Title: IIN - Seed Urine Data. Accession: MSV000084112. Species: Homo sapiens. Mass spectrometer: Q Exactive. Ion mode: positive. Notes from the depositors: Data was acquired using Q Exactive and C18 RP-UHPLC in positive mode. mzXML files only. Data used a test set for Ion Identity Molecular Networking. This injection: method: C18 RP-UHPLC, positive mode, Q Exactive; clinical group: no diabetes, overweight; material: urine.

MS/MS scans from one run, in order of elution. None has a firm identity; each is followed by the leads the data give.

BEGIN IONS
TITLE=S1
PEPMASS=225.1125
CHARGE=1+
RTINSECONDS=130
76.0394 11
91.0541 11 C7H7+
105.0697 9 C8H9+
111.0439 28 C6H7O2+
114.0662 15
119.0855 20 C9H11+
121.0647 8 C8H9O+
133.1011 18 C10H13+ loss of C2H4O4
143.0856 10 C11H11+ loss of CH6O4
147.0804 25 C10H11O+ loss of C2H6O3
161.0960 100 C11H13O+ loss of CH2O2 + H2O
165.0907 9 C10H13O2+ loss of C2H4O2
178.0979 18 C11H14O2+•
179.1067 18 C11H15O2+ loss of CH2O2
189.0907 28 C12H13O2+ loss of 2 H2O
194.0445 8
207.1002 16
208.0601 8
END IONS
Likely formula C12H16O4 ([M+H]+, ion C12H17O4+). Confidence 0.84.

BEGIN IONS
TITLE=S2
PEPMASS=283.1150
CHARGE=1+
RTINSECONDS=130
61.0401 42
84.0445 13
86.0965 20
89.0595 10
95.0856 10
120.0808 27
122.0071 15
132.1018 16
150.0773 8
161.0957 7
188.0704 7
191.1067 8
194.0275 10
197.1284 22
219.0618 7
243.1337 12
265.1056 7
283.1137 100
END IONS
Mass differences fit H2O to 265.1056. Fragments with one fitting formula: 150.0773 C6H8N5+, 132.1018 C6H14NO2+, 120.0808 C8H10N+, 95.0856 C7H11+, 89.0595 C4H9O2+, 86.0965 C5H12N+, 84.0445 C4H6NO+. Often a marker: 120.0808 (phenylalanine immonium), 89.0595 (polyethylene glycol unit), 86.0965 (leucine or isoleucine immonium); isomers are possible. No formula scored well. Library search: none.

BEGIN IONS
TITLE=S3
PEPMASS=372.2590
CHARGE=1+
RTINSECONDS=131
59.0495 7 C3H7O+
70.0654 5
87.0441 14 C4H7O2+
89.0597 100 C4H9O2+
103.0389 89 C4H7O3+
103.0753 9 C5H11O2+
131.0703 6 C6H11O3+
133.0859 91 C6H13O3+
147.0651 12 C6H11O4+
177.1121 28 C8H17O4+
191.0908 5 C8H15O5+
197.0784 10
239.1488 6 C10H23O6+
279.1438 9
283.1752 5 C12H27O7+ loss of C4H11NO
327.2009 67 C14H31O8+ loss of C2H7N
328.2042 6
372.2588 6 C16H38NO8+ (precursor)
END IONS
Likely formula C16H34O8 ([M+NH4]+, ion C16H38NO8+). Confidence 0.83.
Structure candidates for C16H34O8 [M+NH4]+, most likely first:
CCOCCOCCOCCOCCOCCOCCOCCO (0.13)
other (0.87)

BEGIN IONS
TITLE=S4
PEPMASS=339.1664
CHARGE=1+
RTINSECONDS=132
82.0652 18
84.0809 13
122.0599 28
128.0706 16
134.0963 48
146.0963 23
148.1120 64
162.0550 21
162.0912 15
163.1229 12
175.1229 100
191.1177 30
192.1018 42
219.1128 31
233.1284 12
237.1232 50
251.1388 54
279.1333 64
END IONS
Fragments with one fitting formula: 163.1229 C10H15N2+, 148.1120 C10H14N+, 146.0963 C10H12N+, 134.0963 C9H12N+, 128.0706 C6H10NO2+, 122.0599 C7H8NO+, 84.0809 C5H10N+, 82.0652 C5H8N+. Candidate ion formulas, none certain: C15H23N4O5+ (score 0.30, explains 100%). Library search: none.

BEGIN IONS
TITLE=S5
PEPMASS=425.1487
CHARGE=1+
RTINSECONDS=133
70.0654 5 C4H8N+
75.0443 31 C3H7O2+
92.0493 12 C6H6N+
93.0573 5
94.0651 17 C6H8N+
108.0443 29 C6H6NO+
122.0600 7 C7H8NO+
124.0392 12 C6H6NO2+
124.0869 30 C6H10N3+
156.0114 25 C6H6NO2S+
195.1381 6 C12H19O2+
204.0438 58
213.1253 8 C13H15N3+•
238.1072 13 C12H16NO4+
249.1100 5
279.0902 10
302.0683 14 C12H16NO6S+
425.1487 100 C18H25N4O6S+ (precursor)
END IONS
Likely formula C18H24N4O6S ([M+H]+, ion C18H25N4O6S+). Confidence 0.90.
Structure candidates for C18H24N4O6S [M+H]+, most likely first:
Cc1cc(C)nc(NS(=O)(=O)c2ccc(NC3OC(C)C(O)C(O)C3O)cc2)n1 (in silico) (0.21)
other (0.79)

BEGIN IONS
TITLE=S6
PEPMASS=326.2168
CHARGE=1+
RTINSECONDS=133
70.0654 15 C4H8N+
84.0809 76 C5H10N+
85.0285 38 C4H5O2+
89.0597 47 C4H9O2+
115.0502 30
116.0706 63 C5H10NO2+
123.0528 20
133.0859 21 C6H13O3+
138.0912 15 C8H12NO+
151.0478 15
152.0318 20
155.1179 69
166.0862 93 C9H12NO2+
177.1120 17 C8H17O4+
183.1130 100
196.1078 19
263.1484 24 C12H23O6+ loss of C2H9NO
309.0835 27
END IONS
The ion is C14H32NO7+. Another ion of the same compound would help confirm this. Confidence 0.95.

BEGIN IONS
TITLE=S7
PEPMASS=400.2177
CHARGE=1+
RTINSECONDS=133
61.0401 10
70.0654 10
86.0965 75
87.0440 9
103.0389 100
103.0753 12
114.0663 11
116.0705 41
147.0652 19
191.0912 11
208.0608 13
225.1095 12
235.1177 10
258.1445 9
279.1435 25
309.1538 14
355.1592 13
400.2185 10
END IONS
Reads as magnesium adduct ion (MgC18H34NO7+). Confidence 0.54.

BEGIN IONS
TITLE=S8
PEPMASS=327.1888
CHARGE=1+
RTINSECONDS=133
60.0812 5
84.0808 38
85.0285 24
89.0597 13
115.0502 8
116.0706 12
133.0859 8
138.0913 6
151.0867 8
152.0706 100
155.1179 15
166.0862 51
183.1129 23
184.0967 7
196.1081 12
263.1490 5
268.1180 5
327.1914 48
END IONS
Fragments with one fitting formula: 155.1179 C8H15N2O+, 133.0859 C6H13O3+, 116.0706 C5H10NO2+, 115.0502 C4H7N2O2+, 89.0597 C4H9O2+, 85.0285 C4H5O2+, 84.0808 C5H10N+, 60.0812 C3H10N+. Often a marker: 85.0285 (the acylcarnitine marker), 84.0808 (lysine or pipecolate immonium); isomers are possible. No formula scored well. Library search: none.

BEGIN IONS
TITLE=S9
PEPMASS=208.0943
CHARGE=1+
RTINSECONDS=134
61.0401 25
91.0544 17 C7H7+
94.0288 16 C5H4NO+
105.0699 16 C8H9+
107.0490 19 C7H7O+
119.0854 16 C9H11+ loss of H4NNaO3
120.0808 100 C8H10N+ loss of CH5NaO3
123.0052 24 C4H4NaO3+ loss of C5H11N
132.0439 18
147.0804 29
149.0599 24 C9H9O2+ loss of H6NNaO
161.0959 31
166.0860 23 C9H12NO2+ loss of H3NaO
167.0696 16 C9H11O3+ loss of H4NNa
189.0907 22
190.0497 59
190.1077 44
208.0936 60 C9H15NNaO3+ (precursor)
END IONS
Likely formula C9H15NO3 ([M+Na]+, ion C9H15NNaO3+). Another ion of the same compound would help confirm this. Confidence 0.71.

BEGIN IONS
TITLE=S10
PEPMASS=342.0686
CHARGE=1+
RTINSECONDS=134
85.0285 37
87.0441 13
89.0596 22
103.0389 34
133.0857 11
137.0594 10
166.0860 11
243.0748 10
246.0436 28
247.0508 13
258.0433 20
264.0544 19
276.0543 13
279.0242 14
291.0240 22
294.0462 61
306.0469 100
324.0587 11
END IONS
Reads as calcium adduct ion (CaC13H20NO5S+). Confidence 0.55.

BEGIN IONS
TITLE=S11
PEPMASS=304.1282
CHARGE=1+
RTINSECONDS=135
83.0605 4
84.0444 6 C4H6NO+
101.0709 3
129.0658 14 C5H9N2O2+
130.0505 18 C5H8NO3+ (piece *C(CCC(N)=O)C(=O)O)
130.0650 100 C9H8N+ indolylmethyl (quinolinium)
131.0685 5
147.0763 17 C5H11N2O3+ (piece *NC(CCC(N)=O)C(=O)O)
158.0601 11 C10H8NO+ (piece *C(=O)Cc1c[nH]c2ccccc12)
175.0864 5 C10H11N2O+ (piece *NC(=O)Cc1c[nH]c2ccccc12)
213.1022 2
241.0969 4
304.1285 1 C15H18N3O4+ (precursor)
END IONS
[M+H]+ of C15H17N3O4, probably indol-3-ylacetylglutamine, NC(=O)CCC(NC(=O)Cc1c[nH]c2ccccc12)C(=O)O. Confidence 0.72.
Structure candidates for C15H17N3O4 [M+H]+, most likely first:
indol-3-ylacetylglutamine, NC(=O)CCC(NC(=O)Cc1c[nH]c2ccccc12)C(=O)O (0.72)
other (0.28)

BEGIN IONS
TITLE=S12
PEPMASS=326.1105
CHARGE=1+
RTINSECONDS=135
70.0654 6 C4H8N+
84.0808 3 C5H10N+
85.0284 11 C4H5O2+
115.0502 18 C4H7N2O2+
116.0706 18 C5H10NO2+
123.0528 16 C4H8N2NaO+
136.0757 4 C8H10NO+
138.0914 4 C8H12NO+
151.0478 14 C5H8N2NaO2+
152.0318 14 C5H7NNaO3+
155.1178 32
169.0583 10 C5H10N2NaO3+
183.1129 50 C9H15N2O2+
198.0524 8 C10H9NNaO2+
211.1078 3 C10H15N2O3+
281.0886 9 C14H14N2NaO3+ loss of CH3NO
309.0836 23 C15H14N2NaO4+ loss of NH3
326.1101 100 C15H17N3NaO4+ (precursor)
END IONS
Ion formula probably C15H17N3NaO4+. Confidence 0.56.
Structure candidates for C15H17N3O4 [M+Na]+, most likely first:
indol-3-ylacetylglutamine, NC(=O)CCC(NC(=O)Cc1c[nH]c2ccccc12)C(=O)O (0.35)
other (0.65)

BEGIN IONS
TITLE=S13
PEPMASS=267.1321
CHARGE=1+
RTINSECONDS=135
61.0402 4
85.0285 10 C4H5O2+
121.0652 5 C8H9O+
130.0505 6 C5H8NO3+
130.0649 10 C9H8N+
136.0759 7 C8H10NO+
147.0447 4 C9H7O2+
151.0479 14 C5H8N2NaO2+
151.0760 5 C9H11O2+
152.0320 15 C5H7NNaO3+
169.0583 20 C5H10N2NaO3+ loss of C6H10O
185.0970 4
203.1068 8
207.1013 4
231.1028 4
249.1150 4
250.1048 17 C11H17NNaO4+ loss of NH3
267.1318 100 C11H20N2NaO4+ (precursor)
END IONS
Likely formula C11H20N2O4 ([M+Na]+, ion C11H20N2NaO4+). Likely class: Carboxylic acids and derivatives. A better scan would help confirm this. Confidence 0.79.
Structure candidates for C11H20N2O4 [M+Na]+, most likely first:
hexanoylglutamine, CCCCCC(=O)NC(CCC(N)=O)C(=O)O (0.08)
isocaproylglutamine, CC(C)CCC(=O)NC(CCC(N)=O)C(=O)O (0.04)
other (0.88)

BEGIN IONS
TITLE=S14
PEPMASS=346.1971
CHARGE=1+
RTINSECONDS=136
72.0810 54 C4H10N+
85.0285 9 C4H5O2+
86.0965 49 C5H12N+
93.0697 5 C7H9+
107.0853 3
118.0861 4 C5H12NO2+
128.0706 4 C6H10NO2+
132.1019 6 C6H14NO2+
141.1020 10 C7H13N2O+
155.1179 4
169.0970 5 C8H13N2O2+
170.0812 5 C8H12NO3+
187.1077 100 C8H15N2O3+
188.1112 5
201.1233 50 C9H17N2O3+
202.1267 3
215.1027 18 C9H15N2O4+
229.1181 8 C10H17N2O4+
END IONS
[M+H]+ of C15H27N3O6; a weak lead is Asp-Val-Leu, CC(C)CC(NC(=O)C(NC(=O)C(N)CC(=O)O)C(C)C)C(=O)O or something close to it. Confidence 0.51.

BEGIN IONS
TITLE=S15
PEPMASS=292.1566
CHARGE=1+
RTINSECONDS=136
60.0811 15 C3H10N+
61.0110 10 C2H5S+
61.0401 11
75.0265 26 C3H7S+
84.0807 7 C5H10N+
85.0284 53 C4H5O2+
89.0419 67 C4H9S+
101.0597 7 C5H9O2+
103.0575 27 C5H11S+
105.0339 11 C7H5O+
116.0706 6 C5H10NO2+
130.0863 12 C6H12NO2+
131.0524 44 C6H11OS+
135.0804 7 C9H11O+
163.0754 7 C10H11O2+
203.1154 8
233.0845 18 C10H17O4S+ loss of C3H9N
292.1570 100 C13H26NO4S+ (precursor)
END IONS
Ion formula probably C13H26NO4S+. A better scan would help confirm this. Confidence 0.70.

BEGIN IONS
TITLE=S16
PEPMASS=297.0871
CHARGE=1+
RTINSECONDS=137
61.0400 39
84.0808 6 C5H10N+
85.0284 3 C4H5O2+
108.0805 2
110.0711 8
114.0659 6
120.0806 2 C8H10N+
121.0842 4
130.0497 5 C5H8NO3+
130.0648 5 C9H8N+
134.0965 2
136.0754 1
156.0764 7
162.1030 2
167.0897 1
200.0350 43 C6H11NNaO3S+ loss of C5H7NO
201.0399 2
297.0873 100 C11H18N2NaO4S+ (precursor)
END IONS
Likely formula C11H18N2O4S ([M+Na]+, ion C11H18N2NaO4S+). Likely class: Carboxylic acids and derivatives. Another ion of the same compound would help confirm this. Confidence 0.86.

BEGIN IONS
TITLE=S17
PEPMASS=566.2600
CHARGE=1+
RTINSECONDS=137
70.0653 20 C4H8N+
116.0705 100 C5H10NO2+
117.0738 2
120.0807 62 C8H10N+
121.0844 1
129.0657 2
130.0649 10 C9H8N+
147.0765 1
159.0918 3
263.1386 84 C14H19N2O3+
264.1423 7
304.1281 2
END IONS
Ion formula probably C29H36N5O7+. Confidence 0.77.

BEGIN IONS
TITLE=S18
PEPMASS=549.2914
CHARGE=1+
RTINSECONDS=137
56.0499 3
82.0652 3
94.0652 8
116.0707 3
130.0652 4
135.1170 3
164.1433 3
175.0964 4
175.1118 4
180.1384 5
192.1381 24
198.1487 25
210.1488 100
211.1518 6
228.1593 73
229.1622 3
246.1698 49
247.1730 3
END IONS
Fragments with one fitting formula: 94.0652 C6H8N+. Candidate ion formulas, none certain: C27H41N4O8+ (score 0.18, explains 91%). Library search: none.

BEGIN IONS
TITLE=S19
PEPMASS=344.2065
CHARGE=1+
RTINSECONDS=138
60.0812 13 C3H10N+
83.0856 8 C6H11+
85.0285 37 C4H5O2+
86.0966 7 C5H12N+
95.0854 11 C7H11+
101.0232 11 C4H5O3+
116.0706 8 C5H10NO2+
123.0802 14 C8H11O+
137.0961 20 C9H13O+
141.0911 12 C8H13O2+
150.0550 99 C8H8NO2+
151.0581 7
165.0909 26 C10H13O2+
168.0655 42 C8H10NO3+
169.0971 6
182.1176 15 C10H16NO2+
183.1015 17 C10H15O3+
344.2063 100 C17H30NO6+ (precursor)
END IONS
Tentatively the lipid CAR 10:2;O2 (C17H29NO6, [M+H]+). Confidence 0.72.

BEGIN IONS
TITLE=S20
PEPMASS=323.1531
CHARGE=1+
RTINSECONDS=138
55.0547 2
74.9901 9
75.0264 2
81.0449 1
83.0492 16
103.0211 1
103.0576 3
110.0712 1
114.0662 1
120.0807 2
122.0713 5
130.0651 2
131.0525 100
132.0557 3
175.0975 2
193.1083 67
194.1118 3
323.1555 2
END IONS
Candidate ion formulas, none certain: C15H23N4O2S+ (score 0.77, explains 100%). Top candidate: [M+H]+ of C15H22N4O2S. If C15H23N4O2S+: main product ions: 193.1083 C9H13N4O+, 131.0525 C6H11OS+, 122.0713 C6H8N3+, 83.0492 C5H7O+, 74.9901 C2H3OS+. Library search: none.

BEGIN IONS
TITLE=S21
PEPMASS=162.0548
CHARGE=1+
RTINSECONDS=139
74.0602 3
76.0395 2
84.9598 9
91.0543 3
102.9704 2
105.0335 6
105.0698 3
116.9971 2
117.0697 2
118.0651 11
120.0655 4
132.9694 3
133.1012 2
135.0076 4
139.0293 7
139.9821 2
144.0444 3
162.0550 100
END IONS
Ion formula probably C9H8NO2+.

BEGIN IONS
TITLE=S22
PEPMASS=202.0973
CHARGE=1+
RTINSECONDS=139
61.0400 5
107.0855 5 C8H11+ loss of C3HN3O
114.1276 7
116.9745 13
119.0855 7 C9H11+ loss of C2HN3O
130.0652 6 C9H8N+ loss of C2H4N2O
132.0807 39 C9H10N+ loss of C2H2N2O
132.9694 38
134.9851 5
137.0961 8
150.9801 22
159.0917 100 C10H11N2+ loss of HNCO
160.0759 8 C10H10NO+ loss of CH2N2
160.0959 5
160.9644 12
178.9749 16
185.0710 32 C11H9N2O+ loss of NH3
202.0975 5 C11H12N3O+ (precursor)
END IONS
Ion formula probably C11H12N3O+. Confidence 0.76.

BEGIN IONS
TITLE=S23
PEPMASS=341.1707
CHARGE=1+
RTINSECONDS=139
60.0812 24 C3H10N+
85.0285 50 C4H5O2+
87.0441 4
113.0232 4
131.0338 3
136.0757 100 C8H10NO+
137.0597 4
137.0790 4
141.0181 3
144.1018 8 C7H14NO2+
162.0549 25 C9H8NO2+
164.0706 53 C9H10NO2+
165.0741 15
180.0654 31 C9H10NO3+
238.1073 14 C12H16NO4+
264.0861 6 C13H14NO5+ loss of C3H11NO
282.0967 28 C13H16NO6+ loss of C3H9N
341.1708 69 C16H25N2O6+ (precursor)
END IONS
Ion formula probably C16H25N2O6+. Confidence 0.66.

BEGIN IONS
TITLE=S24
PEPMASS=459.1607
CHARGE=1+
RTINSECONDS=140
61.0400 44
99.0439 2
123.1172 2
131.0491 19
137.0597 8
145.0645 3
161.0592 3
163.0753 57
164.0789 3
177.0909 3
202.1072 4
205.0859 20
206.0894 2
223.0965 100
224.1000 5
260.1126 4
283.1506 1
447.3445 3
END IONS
Candidate ion formulas, none certain: C19H27N2O11+ (score 0.79, explains 95%). Top candidate: [M+H]+ of C19H26N2O11. If C19H27N2O11+: fragment formulas: 260.1126 C11H18NO6+, 223.0965 C12H15O4+, 205.0859 C12H13O3+, 202.1072 C9H16NO4+, 163.0753 C10H11O2+, 137.0597 C8H9O2+, 131.0491 C9H7O+. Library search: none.

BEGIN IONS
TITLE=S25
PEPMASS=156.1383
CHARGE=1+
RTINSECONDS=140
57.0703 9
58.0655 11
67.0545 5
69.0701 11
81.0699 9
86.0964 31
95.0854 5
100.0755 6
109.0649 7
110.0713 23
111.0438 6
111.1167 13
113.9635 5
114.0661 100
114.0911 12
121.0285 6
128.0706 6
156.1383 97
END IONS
The ion is C9H18NO+.
